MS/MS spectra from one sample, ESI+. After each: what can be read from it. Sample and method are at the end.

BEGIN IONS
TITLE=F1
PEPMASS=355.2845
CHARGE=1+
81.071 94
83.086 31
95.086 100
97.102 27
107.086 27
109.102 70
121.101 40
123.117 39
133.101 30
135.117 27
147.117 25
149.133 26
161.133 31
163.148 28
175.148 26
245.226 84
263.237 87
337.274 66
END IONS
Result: Likely formula C21H38O4 ([M+H]+, ion C21H39O4+). tR 10.0 min.
Fragment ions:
  337.274 = C21H37O3+ (loss of H2O)
  263.237 = C18H31O+ (loss of C3H8O3)
  245.226 = C18H29+ (loss of C3H10O4)
  175.148 = C13H19+ (loss of C8H20O4)
  163.148 = C12H19+ (loss of C9H20O4)
  161.133 = C12H17+ (loss of C9H22O4)
  149.133 = C11H17+
  147.117 = C11H15+
  135.117 = C10H15+
  133.101 = C10H13+
  123.117 = C9H15+
  121.101 = C9H13+
  109.102 = C8H13+
  107.086 = C8H11+
  97.102 = C7H13+
  95.086 = C7H11+
  83.086 = C6H11+
  81.071 = C6H9+

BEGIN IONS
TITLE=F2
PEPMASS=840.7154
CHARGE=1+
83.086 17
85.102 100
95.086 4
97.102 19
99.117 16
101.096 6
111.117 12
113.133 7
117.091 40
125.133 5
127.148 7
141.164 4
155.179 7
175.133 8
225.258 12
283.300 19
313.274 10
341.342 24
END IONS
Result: Likely formula C46H94O11 ([M+NH4]+, ion C46H98NO11+). tR 10.0 min.
Chance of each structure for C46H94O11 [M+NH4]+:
  CCCCCCCCCCCCCCCCOCC(C)OCC(C)OCC(C)OCC(C)OCC(C)OCC(C)OCC(C)OCC(C)OCC(C)OCC(C)O (in silico), p=20%
  other, p=80%
Fragment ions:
  341.342 = C22H45O2+
  313.274 = C19H37O3+
  283.300 = C19H39O+
  225.258 = C16H33+
  175.133 = C9H19O3+
  155.179 = C11H23+
  141.164 = C10H21+
  127.148 = C9H19+
  125.133 = C9H17+
  117.091 = C6H13O2+
  113.133 = C8H17+
  111.117 = C8H15+
  101.096 = C6H13O+
  99.117 = C7H15+
  97.102 = C7H13+
  95.086 = C7H11+
  85.102 = C6H13+
  83.086 = C6H11+

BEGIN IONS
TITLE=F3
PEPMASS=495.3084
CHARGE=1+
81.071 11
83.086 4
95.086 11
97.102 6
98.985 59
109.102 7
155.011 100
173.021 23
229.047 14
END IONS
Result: Likely formula C24H47O8P ([M+H]+, ion C24H48O8P+). tR 9.9 min.
Fragment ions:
  229.047 = C6H14O7P+
  173.021 = C3H10O6P+
  155.011 = C3H8O5P+
  109.102 = C8H13+
  98.985 = H4O4P+
  97.102 = C7H13+
  95.086 = C7H11+
  83.086 = C6H11+
  81.071 = C6H9+

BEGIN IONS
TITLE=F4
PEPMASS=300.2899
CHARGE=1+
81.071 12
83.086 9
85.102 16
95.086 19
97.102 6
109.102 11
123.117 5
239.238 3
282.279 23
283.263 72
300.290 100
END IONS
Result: [M+H]+ of C18H37NO2; probably Palmitoylethanolamide, CCCCCCCCCCCCCCCC(=O)NCCO or a near isomer. tR 10.0 min.
Chance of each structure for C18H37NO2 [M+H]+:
  Palmitoylethanolamide, CCCCCCCCCCCCCCCC(=O)NCCO, p=76%
  2-aminoethyl hexadecanoate, CCCCCCCCCCCCCCCC(=O)OCCN, p=4%
  other, p=20%
Fragment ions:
  300.290 = C18H38NO2+ (precursor)
  283.263 = C18H35O2+ (loss of NH3)
  282.279 = C18H36NO+ (loss of H2O)
  239.238 = C16H31O+ (loss of C2H7NO)
  123.117 = C9H15+ (loss of C9H23NO2)
  109.102 = C8H13+ (loss of C10H25NO2)
  97.102 = C7H13+
  95.086 = C7H11+
  85.102 = C6H13+
  83.086 = C6H11+
  81.071 = C6H9+

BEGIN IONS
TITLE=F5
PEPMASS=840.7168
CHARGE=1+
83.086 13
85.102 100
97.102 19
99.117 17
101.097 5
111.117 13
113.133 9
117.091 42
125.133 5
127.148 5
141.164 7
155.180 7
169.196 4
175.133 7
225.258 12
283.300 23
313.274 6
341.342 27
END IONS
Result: Likely formula C46H94O11 ([M+NH4]+, ion C46H98NO11+). tR 10.0 min.
Chance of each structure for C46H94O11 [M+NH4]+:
  CCCCCCCCCCCCCCCCOCC(C)OCC(C)OCC(C)OCC(C)OCC(C)OCC(C)OCC(C)OCC(C)OCC(C)OCC(C)O (in silico), p=20%
  other, p=80%
Fragment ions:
  341.342 = C22H45O2+
  313.274 = C19H37O3+
  283.300 = C19H39O+
  225.258 = C16H33+
  175.133 = C9H19O3+
  169.196 = C12H25+
  155.180 = C11H23+
  141.164 = C10H21+
  127.148 = C9H19+
  125.133 = C9H17+
  117.091 = C6H13O2+
  113.133 = C8H17+
  111.117 = C8H15+
  101.097 = C6H13O+
  99.117 = C7H15+
  97.102 = C7H13+
  85.102 = C6H13+
  83.086 = C6H11+

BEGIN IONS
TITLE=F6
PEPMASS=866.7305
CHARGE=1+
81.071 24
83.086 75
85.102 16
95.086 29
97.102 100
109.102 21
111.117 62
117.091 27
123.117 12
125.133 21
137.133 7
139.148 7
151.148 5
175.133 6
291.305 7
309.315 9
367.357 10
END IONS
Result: Small ions: 139.148 C10H19+, 137.133 C10H17+, 125.133 C9H17+, 123.117 C9H15+, 117.091 C6H13O2+, 111.117 C8H15+, 109.102 C8H13+, 97.102 C7H13+, 95.086 C7H11+, 85.102 C6H13+, 83.086 C6H11+, 81.071 C6H9+. No confident formula. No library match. tR 10.1 min.

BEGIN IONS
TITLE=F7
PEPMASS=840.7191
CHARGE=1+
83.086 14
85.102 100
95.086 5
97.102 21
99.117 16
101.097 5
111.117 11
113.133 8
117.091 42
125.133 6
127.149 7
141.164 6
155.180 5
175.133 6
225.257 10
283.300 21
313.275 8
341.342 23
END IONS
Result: Likely formula C46H94O11 ([M+NH4]+, ion C46H98NO11+). This scan alone may not settle the call. tR 10.0 min.
Chance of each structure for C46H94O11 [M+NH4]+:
  CCCCCCCCCCCCCCCCOCC(C)OCC(C)OCC(C)OCC(C)OCC(C)OCC(C)OCC(C)OCC(C)OCC(C)OCC(C)O (in silico), p=17%
  other, p=83%
Fragment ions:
  341.342 = C22H45O2+
  313.275 = C19H37O3+
  283.300 = C19H39O+
  225.257 = C16H33+
  175.133 = C9H19O3+
  155.180 = C11H23+
  141.164 = C10H21+
  127.149 = C9H19+
  125.133 = C9H17+
  117.091 = C6H13O2+
  113.133 = C8H17+
  111.117 = C8H15+
  101.097 = C6H13O+
  99.117 = C7H15+
  97.102 = C7H13+
  95.086 = C7H11+
  85.102 = C6H13+
  83.086 = C6H11+

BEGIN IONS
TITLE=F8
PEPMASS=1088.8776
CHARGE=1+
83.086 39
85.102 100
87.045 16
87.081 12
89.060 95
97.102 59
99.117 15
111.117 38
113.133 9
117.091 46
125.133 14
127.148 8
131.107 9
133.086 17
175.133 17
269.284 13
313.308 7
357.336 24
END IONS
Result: Small ions: 131.107 C7H15O2+, 127.148 C9H19+, 125.133 C9H17+, 117.091 C6H13O2+, 113.133 C8H17+, 111.117 C8H15+, 99.117 C7H15+, 97.102 C7H13+, 89.060 C4H9O2+, 87.081 C5H11O+, 87.045 C4H7O2+, 85.102 C6H13+, 83.086 C6H11+. Possible markers: 89.060 (polyethylene glycol unit). No confident formula. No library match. tR 10.1 min.

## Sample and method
Organism: Mus musculus
MS platform: Q Exactive
Study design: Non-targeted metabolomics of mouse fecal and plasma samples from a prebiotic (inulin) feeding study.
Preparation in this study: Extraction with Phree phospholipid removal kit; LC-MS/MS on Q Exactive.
Treatment: inulin prebiotic
Extract: Phree phospholipid removal kit
Material: feces
Title: Plasma and Fecal Samples
Tags: metabolomics, plasma
